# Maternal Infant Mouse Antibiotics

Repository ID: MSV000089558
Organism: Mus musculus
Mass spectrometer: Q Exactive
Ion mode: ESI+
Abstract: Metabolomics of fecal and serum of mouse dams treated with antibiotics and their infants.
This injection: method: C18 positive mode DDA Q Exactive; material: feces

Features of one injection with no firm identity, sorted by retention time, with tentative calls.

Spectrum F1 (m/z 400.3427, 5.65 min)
major: 151.0756 [C9H11O2+] | moderate: 191.1068 [C12H15O2+]; 118.0864 [C5H12NO2+]; 72.0811 [C4H10N+]; 189.0911; 81.0701 [C6H9+] | minor: 95.0856 [C7H11+]; 135.1170; 205.1225 [C13H17O2+]; 177.0911 [C11H13O2+]; 150.0676 [C9H10O2+•]; 109.1013 [C8H13+]; 121.1013; 152.0782
Annotation: Ion formula probably C23H46NO4+. This scan alone may not settle the call. Estimated probability 0.86.

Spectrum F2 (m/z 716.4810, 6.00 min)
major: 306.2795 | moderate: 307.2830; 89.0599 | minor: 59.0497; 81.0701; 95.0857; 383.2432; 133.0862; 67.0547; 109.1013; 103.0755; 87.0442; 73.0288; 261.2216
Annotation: Small ions: 95.0857 C7H11+, 89.0599 C4H9O2+, 81.0701 C6H9+, 67.0547 C5H7+, 59.0497 C3H7O+.

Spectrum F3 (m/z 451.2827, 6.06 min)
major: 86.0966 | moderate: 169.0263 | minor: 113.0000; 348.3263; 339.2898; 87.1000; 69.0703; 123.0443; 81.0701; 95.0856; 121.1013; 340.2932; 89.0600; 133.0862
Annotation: Small ions: 86.0966 C5H12N+, 69.0703 C5H9+.

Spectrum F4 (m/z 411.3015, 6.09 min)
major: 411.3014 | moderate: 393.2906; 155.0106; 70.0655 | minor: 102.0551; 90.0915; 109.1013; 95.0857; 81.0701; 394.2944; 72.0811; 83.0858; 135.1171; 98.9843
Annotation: Losses from the precursor: H2O to 393.2906. Small ions: 109.1013 C8H13+, 102.0551 C4H8NO2+, 95.0857 C7H11+, 90.0915 C4H12NO+, 83.0858 C6H11+, 81.0701 C6H9+, 72.0811 C4H10N+, 70.0655 C4H8N+.

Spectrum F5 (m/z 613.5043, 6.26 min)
major: 81.0702 [C6H9+]; 279.2324 [C18H31O2+]; 95.0857 [C7H11+]; 109.1014 [C8H13+] | moderate: 135.1170; 297.2428 [C18H33O3+]; 121.1014; 67.0547 [C5H7+]; 83.0858 [C6H11+]; 261.2216 [C18H29O+]; 123.1170 [C9H15+]; 69.0703 [C5H9+]; 97.1014 [C7H13+]; 133.1015
Annotation: Ion formula probably C36H69O7+. Estimated probability 0.69.

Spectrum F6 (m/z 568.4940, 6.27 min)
major: 270.2432 [C16H32NO2+]; 131.0705 [C6H11O3+] | moderate: 95.0857 [C7H11+]; 235.2061 [C16H27O+]; 217.1955 [C16H25+]; 81.0702 [C6H9+]; 135.1171; 97.1014 [C7H13+]; 121.1014; 69.0703 [C5H9+]; 271.2463 | minor: 252.2326 [C16H30NO+]; 83.0858 [C6H11+]; 109.1014 [C8H13+]
Annotation: Ion formula probably C34H66NO5+. Estimated probability 0.86.

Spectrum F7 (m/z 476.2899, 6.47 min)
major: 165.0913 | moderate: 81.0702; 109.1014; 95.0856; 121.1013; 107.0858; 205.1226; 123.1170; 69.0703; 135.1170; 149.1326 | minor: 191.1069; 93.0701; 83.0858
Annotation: Small ions: 165.0913 C10H13O2+, 149.1326 C11H17+, 123.1170 C9H15+, 109.1014 C8H13+, 107.0858 C8H11+, 95.0856 C7H11+, 93.0701 C7H9+, 83.0858 C6H11+, 81.0702 C6H9+, 69.0703 C5H9+.

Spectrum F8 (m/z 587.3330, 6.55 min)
major: 145.0861 [C7H13O3+]; 176.9926 [C3H7NaO5P+] | moderate: 443.2535 [C21H41NaO6P+]; 247.0345 [C7H13NaO6P+]; 71.0495 [C4H7O+]; 81.0702 [C6H9+]; 95.0856 [C7H11+] | minor: 89.0598 [C4H9O2+]; 321.0711; 120.9662; 109.1013 [C8H13+]; 93.0701 [C7H9+]; 147.1170 [C11H15+]; 146.0893
Annotation: Ion formula probably C28H53NaO9P+.

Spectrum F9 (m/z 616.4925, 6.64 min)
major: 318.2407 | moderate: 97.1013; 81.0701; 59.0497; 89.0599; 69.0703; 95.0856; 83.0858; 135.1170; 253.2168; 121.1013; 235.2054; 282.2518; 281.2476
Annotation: Small ions: 97.1013 C7H13+, 95.0856 C7H11+, 89.0599 C4H9O2+, 83.0858 C6H11+, 81.0701 C6H9+, 69.0703 C5H9+, 59.0497 C3H7O+.

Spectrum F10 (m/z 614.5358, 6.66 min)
major: 253.2165 [C16H29O2+]; 281.2480 [C18H33O2+]; 235.2060 [C16H27O+]; 97.1013 [C7H13+]; 217.1954 [C16H25+]; 83.0857 [C6H11+]; 89.0598; 315.1908 | moderate: 263.2372 [C18H31O+]; 69.0703 [C5H9+]; 81.0701 [C6H9+]; 59.0496 [C3H7O+]; 111.1169 [C8H15+]; 95.0856 [C7H11+]
Annotation: A weak lead: FA 36:2;O4, C36H68O6, [M+NH4]+. Estimated probability 0.50.

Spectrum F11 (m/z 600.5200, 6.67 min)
major: 89.0598 | moderate: 133.0861; 253.2162 [C16H29O2+]; 57.0704 [C4H9+]; 83.0858 [C6H11+]; 281.2480 [C18H33O2+]; 119.0857 [C9H11+]; 95.0856 [C7H11+]; 97.1013 [C7H13+]; 121.1013; 109.1013 [C8H13+]; 81.0701 [C6H9+]; 235.2056 [C16H27O+]; 107.0856 [C8H11+]
Annotation: Ion formula probably C35H70NO6+.

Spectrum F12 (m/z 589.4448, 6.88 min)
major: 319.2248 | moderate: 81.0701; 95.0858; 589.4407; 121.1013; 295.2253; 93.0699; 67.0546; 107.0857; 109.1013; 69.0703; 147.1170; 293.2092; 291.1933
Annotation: Formula candidates: C34H62NaO6+, score 0.11. Small ions: 147.1170 C11H15+, 109.1013 C8H13+, 107.0857 C8H11+, 95.0858 C7H11+, 93.0699 C7H9+, 81.0701 C6H9+, 69.0703 C5H9+, 67.0546 C5H7+.

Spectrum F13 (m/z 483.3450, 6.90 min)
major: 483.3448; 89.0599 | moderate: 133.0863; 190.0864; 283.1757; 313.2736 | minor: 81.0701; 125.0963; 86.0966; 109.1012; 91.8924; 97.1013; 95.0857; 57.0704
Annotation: Small ions: 125.0963 C8H13O+, 109.1012 C8H13+, 97.1013 C7H13+, 95.0857 C7H11+, 89.0599 C4H9O2+, 86.0966 C5H12N+, 81.0701 C6H9+, 57.0704 C4H9+.

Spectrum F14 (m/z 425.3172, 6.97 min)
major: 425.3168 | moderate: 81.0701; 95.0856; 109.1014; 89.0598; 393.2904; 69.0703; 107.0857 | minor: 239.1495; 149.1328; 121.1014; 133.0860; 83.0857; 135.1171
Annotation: Losses from the precursor: CH4O to 393.2904. Small ions: 149.1328 C11H17+, 109.1014 C8H13+, 107.0857 C8H11+, 95.0856 C7H11+, 89.0598 C4H9O2+, 83.0857 C6H11+, 81.0701 C6H9+, 69.0703 C5H9+.

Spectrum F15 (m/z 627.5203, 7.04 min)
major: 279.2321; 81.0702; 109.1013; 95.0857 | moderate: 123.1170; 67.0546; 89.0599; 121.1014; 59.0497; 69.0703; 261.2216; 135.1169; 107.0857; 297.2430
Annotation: Small ions: 123.1170 C9H15+, 109.1013 C8H13+, 107.0857 C8H11+, 95.0857 C7H11+, 89.0599 C4H9O2+, 81.0702 C6H9+, 69.0703 C5H9+, 67.0546 C5H7+, 59.0497 C3H7O+.
